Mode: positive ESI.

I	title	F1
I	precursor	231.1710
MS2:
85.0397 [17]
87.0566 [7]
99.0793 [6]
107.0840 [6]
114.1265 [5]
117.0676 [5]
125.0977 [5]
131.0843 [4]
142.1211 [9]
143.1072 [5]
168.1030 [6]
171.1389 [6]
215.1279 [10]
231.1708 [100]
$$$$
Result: Tentative composition C11H23N2O3+. The call may need more than this one scan. Elutes at 3.5 min.

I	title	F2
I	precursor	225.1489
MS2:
93.0698 [11] = C7H9+ (C6H12O3 lost)
107.0872 [11]
109.0988 [15]
125.0962 [12] = C8H13O+ (C5H8O2 lost)
127.0744 [14] = C7H11O2+ (C6H10O lost)
137.0976 [28]
149.0982 [18]
151.1125 [14] = C10H15O+ (C3H6O2 lost)
167.1060 [15] = C10H15O2+ (C3H6O lost)
191.1102 [17]
191.1425 [17]
207.1386 [100] = C13H19O2+ (H2O lost)
209.1532 [25]
225.1469 [66] = precursor
$$$$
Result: Composition C13H21O3+; not identified further. This scan alone may not settle the call. Estimated probability 0.97. Elutes at 3.5 min.
Structure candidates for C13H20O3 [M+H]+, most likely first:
  Annuionone A, CC(=O)CCC1C2(C)COC1(C)CC(=O)C2 (0.12)
  CC12CCC3(O1)C(C)(C)CCC(=O)C3(C)O2 (0.03)
  none of these (0.85)

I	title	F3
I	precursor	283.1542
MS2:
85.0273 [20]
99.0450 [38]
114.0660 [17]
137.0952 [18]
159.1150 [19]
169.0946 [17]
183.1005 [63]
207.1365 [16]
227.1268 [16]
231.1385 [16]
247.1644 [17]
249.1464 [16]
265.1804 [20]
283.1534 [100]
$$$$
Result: Tentative composition C15H23O5+. Elutes at 3.5 min.

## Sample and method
Listed for the study as a whole: Homo sapiens, environmental samples
Mass spectrometer: maXis
Preparation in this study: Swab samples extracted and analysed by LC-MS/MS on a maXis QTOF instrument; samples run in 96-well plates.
This injection: material: house floor surface
Data set: Amazon skin and environmental samples
Keywords: Amazon, skin, environment
